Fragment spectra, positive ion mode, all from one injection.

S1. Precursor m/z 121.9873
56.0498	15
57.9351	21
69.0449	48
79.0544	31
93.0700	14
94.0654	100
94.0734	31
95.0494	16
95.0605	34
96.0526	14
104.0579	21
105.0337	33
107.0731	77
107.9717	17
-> Formula: undetermined. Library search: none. RT = 2.4 min

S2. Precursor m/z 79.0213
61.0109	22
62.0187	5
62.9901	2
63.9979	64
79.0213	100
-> [M+H]+ of C2H6OS: Dimethyl sulfoxide, C[S+](C)[O-]. RT = 2.4 min.
Possible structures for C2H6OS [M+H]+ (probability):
  Dimethyl sulfoxide, C[S+](C)[O-]: 0.90
  something else: 0.10
Annotated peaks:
  61.0109 = C2H5S+
  79.0213 = precursor

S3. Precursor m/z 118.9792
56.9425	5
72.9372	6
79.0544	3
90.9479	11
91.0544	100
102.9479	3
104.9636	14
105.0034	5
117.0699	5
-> Neutral losses: C2H4 to 90.9479. Formula: undetermined. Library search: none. RT = 2.4 min

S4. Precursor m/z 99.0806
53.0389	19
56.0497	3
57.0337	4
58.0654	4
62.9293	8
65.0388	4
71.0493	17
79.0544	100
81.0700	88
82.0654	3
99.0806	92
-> Likely formula C6H10O ([M+H]+, ion C6H11O+). RT = 2.4 min.
Possible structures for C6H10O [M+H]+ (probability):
  Cyclohexanone, O=C1CCCCC1: 0.12
  3-methylcyclopentanone, CC1CCC(=O)C1: 0.08
  4-hexen-3-one, CC=CC(=O)CC: 0.07
  something else: 0.73
Annotated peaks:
  53.0389 = C4H5+
  71.0493 = C4H7O+
  81.0700 = C6H9+
  99.0806 = precursor

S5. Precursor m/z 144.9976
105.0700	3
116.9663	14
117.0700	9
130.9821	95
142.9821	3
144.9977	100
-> Likely inorganic or metal-containing ion. RT = 2.4 min

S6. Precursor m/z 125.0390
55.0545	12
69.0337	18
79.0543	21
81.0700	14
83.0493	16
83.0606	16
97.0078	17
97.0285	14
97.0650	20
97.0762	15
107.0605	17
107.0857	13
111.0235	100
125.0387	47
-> Neutral losses: C2H4 to 97.0078. Formula: undetermined. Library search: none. RT = 2.4 min

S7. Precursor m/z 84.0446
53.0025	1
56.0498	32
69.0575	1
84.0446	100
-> Likely formula C4H5NO ([M+H]+, ion C4H6NO+). RT = 2.4 min.
Annotated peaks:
  56.0498 = C3H6N+
  84.0446 = precursor

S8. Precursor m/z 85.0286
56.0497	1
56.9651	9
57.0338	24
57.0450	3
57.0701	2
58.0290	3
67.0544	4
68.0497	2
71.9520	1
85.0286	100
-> Likely formula C4H4O2 ([M+H]+, ion C4H5O2+). RT = 2.4 min.
Possible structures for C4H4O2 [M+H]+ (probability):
  2(5H)-Furanone, O=C1C=CCO1: 0.26
  something else: 0.74
Annotated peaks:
  57.0338 = C3H5O+
  85.0286 = precursor

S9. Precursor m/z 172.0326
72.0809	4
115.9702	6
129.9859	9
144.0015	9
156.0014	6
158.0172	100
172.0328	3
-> Likely metal adduct ion. RT = 2.4 min

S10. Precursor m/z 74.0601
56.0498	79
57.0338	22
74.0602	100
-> Likely formula C3H7NO ([M+H]+, ion C3H8NO+). RT = 2.4 min.
Possible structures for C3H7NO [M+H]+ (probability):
  Aminoacetone, CC(=O)CN: 0.51
  something else: 0.49
Annotated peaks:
  56.0498 = C3H6N+
  57.0338 = C3H5O+
  74.0602 = precursor

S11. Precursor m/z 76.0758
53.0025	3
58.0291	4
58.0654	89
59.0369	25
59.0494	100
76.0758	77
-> Likely formula C3H9NO ([M+H]+, ion C3H10NO+). Likely class: Organonitrogen compounds. RT = 2.4 min.
Possible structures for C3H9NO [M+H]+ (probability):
  Alaninol, CC(N)CO: 0.19
  3-Amino-1-propanol, NCCCO: 0.06
  1-Amino-2-propanol, CC(O)CN: 0.04
  something else: 0.71
Annotated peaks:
  58.0654 = C3H8N+
  59.0494 = C3H7O+
  76.0758 = precursor

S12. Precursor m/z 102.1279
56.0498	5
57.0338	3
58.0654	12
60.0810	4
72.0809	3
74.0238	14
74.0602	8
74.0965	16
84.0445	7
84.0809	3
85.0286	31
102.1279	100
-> Ion formula C6H16N+; adduct and structure open. RT = 2.5 min

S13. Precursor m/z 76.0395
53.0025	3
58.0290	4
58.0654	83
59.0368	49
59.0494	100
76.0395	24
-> Ion formula C2H6NO2+; adduct and structure open. Some main peaks are unassigned, so the spectrum may be mixed. RT = 2.5 min

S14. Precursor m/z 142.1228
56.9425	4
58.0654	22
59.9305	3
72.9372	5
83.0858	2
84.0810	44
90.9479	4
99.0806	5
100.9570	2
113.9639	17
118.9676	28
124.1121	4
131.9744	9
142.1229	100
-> Tentative composition C8H16NO+. RT = 2.5 min.
Annotated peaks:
  58.0654 = C3H8N+
  84.0810 = C5H10N+
  99.0806 = C6H11O+
  124.1121 = C8H14N+
  142.1229 = precursor

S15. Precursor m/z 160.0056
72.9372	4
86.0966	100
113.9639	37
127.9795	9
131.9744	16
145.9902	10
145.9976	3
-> Likely inorganic or metal-containing ion. RT = 2.5 min

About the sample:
MS platform: Q Exactive HF
Preparation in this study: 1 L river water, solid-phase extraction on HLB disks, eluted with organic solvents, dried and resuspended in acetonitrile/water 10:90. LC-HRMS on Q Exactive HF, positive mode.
Setting: river, Luxembourg monitoring
Material: river surface water
Extract: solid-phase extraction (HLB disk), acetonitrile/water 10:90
Method: LC-HRMS Q Exactive HF, positive mode
Project: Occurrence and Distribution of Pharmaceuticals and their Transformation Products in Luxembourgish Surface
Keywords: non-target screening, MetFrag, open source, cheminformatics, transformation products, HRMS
